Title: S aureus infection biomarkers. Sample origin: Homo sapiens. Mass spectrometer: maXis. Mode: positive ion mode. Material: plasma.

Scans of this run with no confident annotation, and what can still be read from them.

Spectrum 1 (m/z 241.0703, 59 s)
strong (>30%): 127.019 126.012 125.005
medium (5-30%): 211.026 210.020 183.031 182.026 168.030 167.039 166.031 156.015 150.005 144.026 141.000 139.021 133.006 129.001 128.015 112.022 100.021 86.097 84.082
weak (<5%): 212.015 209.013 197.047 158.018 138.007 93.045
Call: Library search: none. No confident formula.

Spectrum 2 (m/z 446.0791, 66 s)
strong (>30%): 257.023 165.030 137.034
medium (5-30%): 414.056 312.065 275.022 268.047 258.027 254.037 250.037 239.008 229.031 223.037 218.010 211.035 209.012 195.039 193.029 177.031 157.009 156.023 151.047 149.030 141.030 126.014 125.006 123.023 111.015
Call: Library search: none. Ranked ion formulas (unconfirmed): C21H17N3NaO5S+ (score 0.67, explains 100%). Under C21H17N3NaO5S+: main product ions: 414.056 C20H13N3NaO4S+, 157.009 C8H6NaS+, 156.023 C5H6N3OS+, 151.047 C5H8N2NaO2+, 141.030 C5H5N2O3+, 111.015 C2H4N2NaO2+.

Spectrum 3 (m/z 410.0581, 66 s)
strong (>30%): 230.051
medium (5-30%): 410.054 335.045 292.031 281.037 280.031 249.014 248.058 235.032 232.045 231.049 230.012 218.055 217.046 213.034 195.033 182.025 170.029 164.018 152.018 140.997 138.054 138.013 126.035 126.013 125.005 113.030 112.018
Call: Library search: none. Ranked ion formulas (unconfirmed): C17H17ClN3O5S+ (score 0.09, explains 100%).

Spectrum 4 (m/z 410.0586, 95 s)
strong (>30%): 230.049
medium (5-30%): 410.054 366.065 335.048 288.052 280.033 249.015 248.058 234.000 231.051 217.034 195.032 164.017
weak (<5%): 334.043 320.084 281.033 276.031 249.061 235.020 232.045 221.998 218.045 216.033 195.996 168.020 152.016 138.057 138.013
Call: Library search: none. Ranked ion formulas (unconfirmed): C14H20NO9S2+ (score 0.24, explains 97%).

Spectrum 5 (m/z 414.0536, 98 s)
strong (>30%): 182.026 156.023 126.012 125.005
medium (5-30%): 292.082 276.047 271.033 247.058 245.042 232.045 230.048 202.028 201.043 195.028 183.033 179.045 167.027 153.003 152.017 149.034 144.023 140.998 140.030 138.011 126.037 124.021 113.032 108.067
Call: Tentative composition C14H16N5O6S2+. Confidence 0.69.
Peaks:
108.067 C3H10NO3+
124.021 C6H6NS+
126.012 C4H4N3S+
126.037 C6H8NS+
138.011 C5H4N3S+
144.023 C4H6N3OS+
149.034 C7H5N2O2+
152.017 C7H6NOS+
156.023 C5H6N3OS+
167.027 C7H7N2OS+
179.045 C8H7N2O3+
182.026 C8H8NO2S+

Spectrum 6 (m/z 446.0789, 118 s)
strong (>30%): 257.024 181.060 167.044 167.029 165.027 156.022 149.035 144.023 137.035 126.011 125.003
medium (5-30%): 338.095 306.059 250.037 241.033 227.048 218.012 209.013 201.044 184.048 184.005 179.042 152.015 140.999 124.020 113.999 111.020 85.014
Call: Likely formula C15H19N5O7S2 ([M+H]+, ion C15H20N5O7S2+). Confidence 0.85.
Peaks:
111.020 C4H3N2O2+
137.035 C6H5N2O2+
144.023 C4H6N3OS+
149.035 C7H5N2O2+
156.022 C5H6N3OS+
227.048 C9H11N2O3S+
257.024 C9H9N2O5S+

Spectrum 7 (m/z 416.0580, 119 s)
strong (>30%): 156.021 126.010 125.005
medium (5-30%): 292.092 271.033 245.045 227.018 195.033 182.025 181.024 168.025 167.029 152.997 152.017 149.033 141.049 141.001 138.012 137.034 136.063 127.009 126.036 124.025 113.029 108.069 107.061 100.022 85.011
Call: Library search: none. Ranked ion formulas (unconfirmed): C15H18N3O7S2+ (score 0.20, explains 100%).

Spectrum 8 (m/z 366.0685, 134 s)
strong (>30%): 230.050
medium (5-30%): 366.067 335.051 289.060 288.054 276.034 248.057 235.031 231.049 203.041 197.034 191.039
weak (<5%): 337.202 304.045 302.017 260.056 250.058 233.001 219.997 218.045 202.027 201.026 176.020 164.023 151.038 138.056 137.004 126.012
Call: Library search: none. Ranked ion formulas (unconfirmed): C16H17ClN3O3S+ (score 0.09, explains 100%).

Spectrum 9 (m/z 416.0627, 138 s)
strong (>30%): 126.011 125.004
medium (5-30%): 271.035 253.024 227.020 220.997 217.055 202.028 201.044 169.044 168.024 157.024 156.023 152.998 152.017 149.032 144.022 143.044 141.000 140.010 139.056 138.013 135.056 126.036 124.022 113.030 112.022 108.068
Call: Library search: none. Ranked ion formulas (unconfirmed): C12H14N7O8S+ (score 0.24, explains 100%). Low-mass fragments fit 143.044 C5H7N2O3+.

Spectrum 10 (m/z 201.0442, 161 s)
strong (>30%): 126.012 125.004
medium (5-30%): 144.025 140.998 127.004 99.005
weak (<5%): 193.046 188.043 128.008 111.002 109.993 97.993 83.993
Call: Reads as calcium adduct ion (CaC5H14O4Na+). Confidence 0.58.

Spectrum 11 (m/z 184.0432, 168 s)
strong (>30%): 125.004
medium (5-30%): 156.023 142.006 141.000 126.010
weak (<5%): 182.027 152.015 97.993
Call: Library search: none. Ranked ion formulas (unconfirmed): C8H10NO2S+ (score 0.91, explains 56%). The first would be C8H9NO2S as [M+H]+.

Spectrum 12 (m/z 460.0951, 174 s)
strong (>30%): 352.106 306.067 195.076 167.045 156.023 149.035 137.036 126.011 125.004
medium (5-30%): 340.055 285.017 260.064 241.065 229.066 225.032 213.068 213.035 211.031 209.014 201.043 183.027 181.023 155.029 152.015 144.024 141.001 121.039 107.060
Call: Tentative composition C16H22N5O7S2+. Another ion of the same compound would help confirm this. Confidence 0.84.
Peaks:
107.060 C6H7N2+
121.039 C6H5N2O+
126.011 C4H4N3S+
137.036 C6H5N2O2+
141.001 C6H5O2S+
149.035 C7H5N2O2+
156.023 C5H6N3OS+
167.045 C7H7N2O3+
195.076 C9H11N2O3+
225.032 C9H9N2O3S+
241.065 C10H13N2O3S+
352.106 C14H18N5O4S+

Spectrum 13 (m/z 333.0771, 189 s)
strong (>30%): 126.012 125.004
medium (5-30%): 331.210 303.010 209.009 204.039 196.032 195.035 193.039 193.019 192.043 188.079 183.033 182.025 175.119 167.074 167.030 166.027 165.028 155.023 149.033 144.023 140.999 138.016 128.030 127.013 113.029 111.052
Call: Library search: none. No confident formula.

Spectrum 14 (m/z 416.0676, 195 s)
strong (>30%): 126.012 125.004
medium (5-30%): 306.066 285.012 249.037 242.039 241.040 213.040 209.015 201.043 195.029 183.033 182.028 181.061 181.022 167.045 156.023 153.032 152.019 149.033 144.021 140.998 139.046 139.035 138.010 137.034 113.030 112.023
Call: Likely formula C14H17N5O6S2 ([M+H]+, ion C14H18N5O6S2+). Confidence 0.75.
Peaks:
126.012 C4H4N3S+
137.034 C6H5N2O2+
156.023 C5H6N3OS+
167.045 C7H7N2O3+
181.061 C8H9N2O3+
182.028 C8H8NO2S+
241.040 C8H9N4O3S+
249.037 C8H13N2O3S2+
285.012 C9H9N4O3S2+

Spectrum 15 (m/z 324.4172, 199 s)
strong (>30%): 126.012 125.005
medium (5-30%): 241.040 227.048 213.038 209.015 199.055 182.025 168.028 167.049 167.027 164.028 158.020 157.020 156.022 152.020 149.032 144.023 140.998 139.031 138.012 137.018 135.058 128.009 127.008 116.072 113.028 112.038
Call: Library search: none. No confident formula. Low-mass fragments fit 116.072 C5H10NO2+.

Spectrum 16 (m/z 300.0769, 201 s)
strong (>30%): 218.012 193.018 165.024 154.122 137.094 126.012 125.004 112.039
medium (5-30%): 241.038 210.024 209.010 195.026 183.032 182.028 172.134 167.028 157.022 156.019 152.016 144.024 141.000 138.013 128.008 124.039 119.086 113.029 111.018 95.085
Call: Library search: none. Ranked ion formulas (unconfirmed): C10H14N5O4S+ (score 0.35, explains 93%). Low-mass fragments fit 111.018 C4H3N2O2+.

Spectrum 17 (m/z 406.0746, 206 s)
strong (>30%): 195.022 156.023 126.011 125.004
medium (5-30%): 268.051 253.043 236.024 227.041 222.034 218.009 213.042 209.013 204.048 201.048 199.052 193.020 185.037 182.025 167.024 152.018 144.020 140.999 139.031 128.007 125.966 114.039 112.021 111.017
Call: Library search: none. Ranked ion formulas (unconfirmed): C14H20N3O7S2+ (score 0.08, explains 100%). Low-mass fragments fit 111.017 C4H3N2O2+.

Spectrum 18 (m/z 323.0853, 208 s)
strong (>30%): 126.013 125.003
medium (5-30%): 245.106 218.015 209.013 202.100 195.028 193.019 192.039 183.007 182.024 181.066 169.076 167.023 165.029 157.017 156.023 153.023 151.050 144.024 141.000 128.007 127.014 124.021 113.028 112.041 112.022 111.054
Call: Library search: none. Ranked ion formulas (unconfirmed): C15H16FN2O3S+ (score 0.87, explains 100%). The first would be C15H15FN2O3S as [M+H]+. Low-mass fragments fit 112.041 C5H6NO2+.

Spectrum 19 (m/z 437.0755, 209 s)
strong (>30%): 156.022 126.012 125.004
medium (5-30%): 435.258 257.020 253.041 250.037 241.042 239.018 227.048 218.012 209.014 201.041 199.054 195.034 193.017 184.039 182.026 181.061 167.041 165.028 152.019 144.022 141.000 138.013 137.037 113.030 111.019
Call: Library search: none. Ranked ion formulas (unconfirmed): C17H17N4O8S+ (score 0.08, explains 100%).
